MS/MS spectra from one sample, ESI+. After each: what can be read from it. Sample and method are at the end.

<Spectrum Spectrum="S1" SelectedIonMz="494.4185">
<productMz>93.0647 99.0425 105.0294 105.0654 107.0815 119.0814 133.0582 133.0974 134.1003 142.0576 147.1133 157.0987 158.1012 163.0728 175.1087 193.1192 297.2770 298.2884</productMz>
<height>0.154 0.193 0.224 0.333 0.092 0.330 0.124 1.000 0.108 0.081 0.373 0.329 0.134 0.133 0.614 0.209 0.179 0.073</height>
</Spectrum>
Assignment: Ion formula probably C30H56NO4+. This scan alone may not settle the call. Some main peaks are unassigned, so the spectrum may be mixed. RT 10.7 min.

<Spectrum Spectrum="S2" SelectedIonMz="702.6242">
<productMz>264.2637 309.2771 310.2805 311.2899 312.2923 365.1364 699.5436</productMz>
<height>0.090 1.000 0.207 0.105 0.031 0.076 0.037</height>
<ion>"" "C20H37O2+" "" "" "" "" ""</ion>
</Spectrum>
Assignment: Ion formula probably C41H84NO7+. RT 10.8 min.

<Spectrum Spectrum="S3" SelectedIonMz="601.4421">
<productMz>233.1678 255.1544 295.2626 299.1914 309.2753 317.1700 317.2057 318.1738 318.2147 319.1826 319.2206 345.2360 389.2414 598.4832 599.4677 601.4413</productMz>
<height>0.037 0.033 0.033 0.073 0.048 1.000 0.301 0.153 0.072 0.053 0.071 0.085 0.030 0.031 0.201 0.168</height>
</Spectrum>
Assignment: Ion formula probably C37H61O6+. This scan alone may not settle the call. Some main peaks are unassigned, so the spectrum may be mixed. RT 10.8 min.

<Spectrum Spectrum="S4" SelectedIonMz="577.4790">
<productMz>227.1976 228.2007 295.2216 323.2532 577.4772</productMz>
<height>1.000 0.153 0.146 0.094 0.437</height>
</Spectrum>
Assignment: Ion formula probably C34H66NaO5+. This scan alone may not settle the call. Some main peaks are unassigned, so the spectrum may be mixed. RT 10.8 min.

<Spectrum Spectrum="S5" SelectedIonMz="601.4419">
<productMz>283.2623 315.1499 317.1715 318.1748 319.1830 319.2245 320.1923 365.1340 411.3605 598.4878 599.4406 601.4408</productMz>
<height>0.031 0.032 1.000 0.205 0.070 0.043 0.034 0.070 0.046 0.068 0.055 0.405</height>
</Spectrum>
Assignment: Ion formula probably C37H61O6+. This scan alone may not settle the call. Some main peaks are unassigned, so the spectrum may be mixed. RT 10.8 min.

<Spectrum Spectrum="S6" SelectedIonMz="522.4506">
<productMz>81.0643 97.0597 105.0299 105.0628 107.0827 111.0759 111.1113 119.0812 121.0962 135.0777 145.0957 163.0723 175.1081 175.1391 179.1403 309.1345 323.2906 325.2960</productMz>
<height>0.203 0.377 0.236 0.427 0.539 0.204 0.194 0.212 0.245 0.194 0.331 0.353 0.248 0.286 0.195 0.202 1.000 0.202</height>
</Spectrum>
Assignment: Fragments with one fitting formula: 121.0962 C4H13N2O2+, 119.0812 C4H11N2O2+. RT 10.8 min.

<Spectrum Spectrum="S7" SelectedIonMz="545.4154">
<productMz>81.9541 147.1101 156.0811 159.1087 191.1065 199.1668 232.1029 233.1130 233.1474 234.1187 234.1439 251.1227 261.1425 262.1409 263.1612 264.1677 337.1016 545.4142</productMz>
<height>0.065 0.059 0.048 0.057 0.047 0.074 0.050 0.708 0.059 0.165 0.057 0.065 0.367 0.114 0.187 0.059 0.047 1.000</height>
<ion>"" "" "" "" "C12H15O2+" "" "" "C12H18NaO3+" "" "" "" "" "" "" "C14H24NaO3+" "" "" "C32H58NaO5+ precursor"</ion>
</Spectrum>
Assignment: Likely formula C32H58O5 ([M+Na]+, ion C32H58NaO5+). This scan alone may not settle the call. RT 10.9 min.

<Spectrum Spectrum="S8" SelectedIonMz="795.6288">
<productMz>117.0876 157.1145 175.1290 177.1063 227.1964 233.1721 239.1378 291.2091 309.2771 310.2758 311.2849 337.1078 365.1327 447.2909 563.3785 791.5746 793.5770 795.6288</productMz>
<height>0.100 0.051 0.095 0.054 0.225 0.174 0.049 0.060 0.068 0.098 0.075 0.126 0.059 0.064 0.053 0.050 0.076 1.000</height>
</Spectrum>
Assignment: Ion formula probably C45H88NaO9+. This ion alone may not settle the call. RT 10.9 min.

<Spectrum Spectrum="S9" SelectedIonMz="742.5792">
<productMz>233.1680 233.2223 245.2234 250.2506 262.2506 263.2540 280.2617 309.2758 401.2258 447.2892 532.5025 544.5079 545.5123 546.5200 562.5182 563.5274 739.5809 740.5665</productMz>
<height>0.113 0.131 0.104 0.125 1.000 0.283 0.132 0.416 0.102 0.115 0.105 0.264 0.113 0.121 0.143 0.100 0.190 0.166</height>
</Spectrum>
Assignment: Ion formula C42H80NO9+; adduct and structure open. RT 10.9 min.

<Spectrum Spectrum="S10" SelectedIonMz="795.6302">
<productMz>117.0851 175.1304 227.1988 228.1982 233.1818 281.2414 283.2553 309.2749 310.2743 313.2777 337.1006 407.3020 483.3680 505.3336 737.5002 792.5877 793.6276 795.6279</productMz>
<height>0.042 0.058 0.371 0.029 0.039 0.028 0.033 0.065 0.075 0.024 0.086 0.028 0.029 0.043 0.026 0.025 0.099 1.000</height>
<ion>"" "" "C14H27O2+" "" "" "" "" "C18H38NaO2+" "" "" "" "" "C28H51O6+" "" "" "" "" "C45H88NaO9+ precursor"</ion>
</Spectrum>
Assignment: Likely formula C45H88O9 ([M+Na]+, ion C45H88NaO9+). This ion alone may not settle the call. RT 10.9 min.

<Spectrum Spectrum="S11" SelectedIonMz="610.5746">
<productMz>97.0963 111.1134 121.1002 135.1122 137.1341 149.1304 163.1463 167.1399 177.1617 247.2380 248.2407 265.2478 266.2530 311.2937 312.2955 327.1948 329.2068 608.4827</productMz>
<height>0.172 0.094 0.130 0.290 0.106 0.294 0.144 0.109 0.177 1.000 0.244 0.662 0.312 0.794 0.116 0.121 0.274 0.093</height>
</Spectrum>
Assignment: Ion formula C38H76NO4+; adduct and structure open. Some main peaks are unassigned, so the spectrum may be mixed. RT 11.0 min.

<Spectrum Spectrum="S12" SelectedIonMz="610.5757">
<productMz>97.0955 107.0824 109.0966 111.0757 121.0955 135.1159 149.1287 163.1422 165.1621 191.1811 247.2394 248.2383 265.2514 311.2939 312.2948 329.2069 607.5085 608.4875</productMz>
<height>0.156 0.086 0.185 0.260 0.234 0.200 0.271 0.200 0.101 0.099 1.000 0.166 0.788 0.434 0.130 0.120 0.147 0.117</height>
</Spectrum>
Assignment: Ion formula C38H76NO4+; adduct and structure open. Some main peaks are unassigned, so the spectrum may be mixed. RT 11.0 min.

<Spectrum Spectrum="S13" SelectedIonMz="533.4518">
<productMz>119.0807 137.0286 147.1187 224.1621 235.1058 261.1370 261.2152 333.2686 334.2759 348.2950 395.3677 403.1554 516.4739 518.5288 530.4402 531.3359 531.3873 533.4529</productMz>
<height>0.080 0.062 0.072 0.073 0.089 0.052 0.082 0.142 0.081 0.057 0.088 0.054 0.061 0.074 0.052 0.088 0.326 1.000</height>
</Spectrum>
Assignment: Ion formula C32H62NaO4+; adduct and structure open. This ion alone may not settle the call. RT 11.1 min.

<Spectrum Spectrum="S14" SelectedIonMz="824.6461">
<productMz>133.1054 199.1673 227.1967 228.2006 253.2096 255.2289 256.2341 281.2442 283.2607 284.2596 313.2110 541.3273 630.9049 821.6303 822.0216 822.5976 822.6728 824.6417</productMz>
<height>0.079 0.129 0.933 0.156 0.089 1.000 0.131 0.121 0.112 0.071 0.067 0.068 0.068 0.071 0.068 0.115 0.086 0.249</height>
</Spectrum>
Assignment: Ion formula probably C44H90NO12+. This scan alone may not settle the call. Some main peaks are unassigned, so the spectrum may be mixed. RT 11.1 min.

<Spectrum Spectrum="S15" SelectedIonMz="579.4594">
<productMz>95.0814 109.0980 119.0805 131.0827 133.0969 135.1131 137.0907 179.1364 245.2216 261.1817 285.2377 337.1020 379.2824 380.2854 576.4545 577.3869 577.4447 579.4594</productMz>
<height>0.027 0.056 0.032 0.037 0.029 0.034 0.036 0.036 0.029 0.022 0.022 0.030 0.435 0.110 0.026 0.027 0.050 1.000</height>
<ion>"" "" "" "" "" "" "" "" "" "" "" "" "C23H39O4+" "" "" "" "" "C35H63O6+ precursor"</ion>
</Spectrum>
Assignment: Ion formula probably C35H63O6+. RT 11.1 min.

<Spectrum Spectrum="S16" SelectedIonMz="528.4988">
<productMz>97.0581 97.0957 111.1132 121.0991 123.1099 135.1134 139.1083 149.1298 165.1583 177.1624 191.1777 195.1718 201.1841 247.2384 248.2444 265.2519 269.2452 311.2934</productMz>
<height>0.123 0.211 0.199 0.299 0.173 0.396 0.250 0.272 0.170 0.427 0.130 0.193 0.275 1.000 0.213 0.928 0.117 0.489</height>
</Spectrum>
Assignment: Likely formula C32H62O4 ([M+NH4]+, ion C32H66NO4+). Some main peaks are unassigned, so the spectrum may be mixed. RT 11.1 min.

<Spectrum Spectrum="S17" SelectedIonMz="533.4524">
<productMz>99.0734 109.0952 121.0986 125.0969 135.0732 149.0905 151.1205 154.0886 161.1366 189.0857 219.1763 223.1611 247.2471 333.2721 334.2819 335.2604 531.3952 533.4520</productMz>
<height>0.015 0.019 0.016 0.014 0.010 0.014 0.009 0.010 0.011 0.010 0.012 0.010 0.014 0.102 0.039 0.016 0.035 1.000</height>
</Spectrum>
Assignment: Ion formula C32H62NaO4+; adduct and structure open. This ion alone may not settle the call. RT 11.1 min.

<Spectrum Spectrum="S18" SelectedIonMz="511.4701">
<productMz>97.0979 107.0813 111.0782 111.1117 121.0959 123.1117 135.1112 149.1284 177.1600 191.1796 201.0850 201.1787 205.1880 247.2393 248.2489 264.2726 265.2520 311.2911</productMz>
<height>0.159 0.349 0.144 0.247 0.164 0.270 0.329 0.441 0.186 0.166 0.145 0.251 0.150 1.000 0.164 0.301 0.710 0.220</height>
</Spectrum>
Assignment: Ion formula probably C32H63O4+. Some main peaks are unassigned, so the spectrum may be mixed. RT 11.1 min.

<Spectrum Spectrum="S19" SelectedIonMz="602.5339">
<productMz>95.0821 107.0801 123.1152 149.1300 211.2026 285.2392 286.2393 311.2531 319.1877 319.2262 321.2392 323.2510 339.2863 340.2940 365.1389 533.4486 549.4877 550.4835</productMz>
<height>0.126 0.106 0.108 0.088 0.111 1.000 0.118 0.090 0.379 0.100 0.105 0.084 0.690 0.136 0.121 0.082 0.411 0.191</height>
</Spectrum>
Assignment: Ion formula probably C35H72NO6+. Some main peaks are unassigned, so the spectrum may be mixed. RT 11.2 min.

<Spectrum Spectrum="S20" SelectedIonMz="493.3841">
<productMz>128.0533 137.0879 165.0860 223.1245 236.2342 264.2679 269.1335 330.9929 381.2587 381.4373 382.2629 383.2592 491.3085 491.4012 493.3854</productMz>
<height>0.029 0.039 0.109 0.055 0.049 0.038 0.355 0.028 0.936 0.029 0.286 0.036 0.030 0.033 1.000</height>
<ion>"" "" "" "" "" "" "" "" "C20H38NaO5+" "" "" "" "" "" "C28H54NaO5+ precursor"</ion>
</Spectrum>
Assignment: Likely formula C28H54O5 ([M+Na]+, ion C28H54NaO5+). This scan alone may not settle the call. RT 11.2 min.

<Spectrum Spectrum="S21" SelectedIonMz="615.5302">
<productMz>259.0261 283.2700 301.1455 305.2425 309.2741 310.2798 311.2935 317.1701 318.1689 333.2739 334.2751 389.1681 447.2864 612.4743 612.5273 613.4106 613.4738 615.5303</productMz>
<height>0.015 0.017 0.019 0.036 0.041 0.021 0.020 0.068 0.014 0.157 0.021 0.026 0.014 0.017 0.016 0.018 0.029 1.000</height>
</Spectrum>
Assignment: Ion formula probably C38H72NaO4+. RT 11.2 min.

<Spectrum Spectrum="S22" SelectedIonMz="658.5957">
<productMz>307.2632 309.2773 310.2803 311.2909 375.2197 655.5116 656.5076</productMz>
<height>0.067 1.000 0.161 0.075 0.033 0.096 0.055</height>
<ion>"C20H35O2+" "C20H37O2+" "" "" "" "" ""</ion>
</Spectrum>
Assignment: Ion formula probably C39H80NO6+. RT 11.2 min.
Possible structures for C39H76O6 [M+NH4]+ (probability): CCCCCCCCC=CCCCCCCCC(=O)OCCOCCOCCOCCOCCCCCCCCCCCCC (in silico): 0.15 | other: 0.85

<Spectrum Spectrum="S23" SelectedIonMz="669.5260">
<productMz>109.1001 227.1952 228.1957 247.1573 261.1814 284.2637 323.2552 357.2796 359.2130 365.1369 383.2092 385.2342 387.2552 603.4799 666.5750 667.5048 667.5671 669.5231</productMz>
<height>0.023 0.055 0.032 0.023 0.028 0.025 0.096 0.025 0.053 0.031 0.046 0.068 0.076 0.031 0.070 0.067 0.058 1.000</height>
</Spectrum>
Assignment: Fragments with one fitting formula: 109.1001 C8H13+. RT 11.2 min.

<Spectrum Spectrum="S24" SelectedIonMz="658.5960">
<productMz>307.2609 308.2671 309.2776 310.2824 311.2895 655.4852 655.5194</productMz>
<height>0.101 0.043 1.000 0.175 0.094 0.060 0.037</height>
<ion>"C20H35O2+" "" "C20H37O2+" "" "" "" ""</ion>
</Spectrum>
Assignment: Ion formula probably C39H80NO6+. RT 11.3 min.
Possible structures for C39H76O6 [M+NH4]+ (probability): CCCCCCCCC=CCCCCCCCC(=O)OCCOCCOCCOCCOCCCCCCCCCCCCC (in silico): 0.15 | other: 0.85

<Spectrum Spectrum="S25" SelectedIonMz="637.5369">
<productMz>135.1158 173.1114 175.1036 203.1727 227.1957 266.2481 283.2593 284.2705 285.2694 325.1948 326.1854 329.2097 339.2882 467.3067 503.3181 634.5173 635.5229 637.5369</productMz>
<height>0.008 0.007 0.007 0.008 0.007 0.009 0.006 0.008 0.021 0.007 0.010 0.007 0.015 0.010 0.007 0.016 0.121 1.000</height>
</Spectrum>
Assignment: Ion formula probably C39H73O6+. RT 11.3 min.

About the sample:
Organism: Homo sapiens
MS platform: maXis
Study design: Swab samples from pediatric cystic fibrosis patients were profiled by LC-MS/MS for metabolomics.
Method: maXis LC-MS/MS
Clinical group: pediatric cystic fibrosis
Data set: Pediatric CF samples
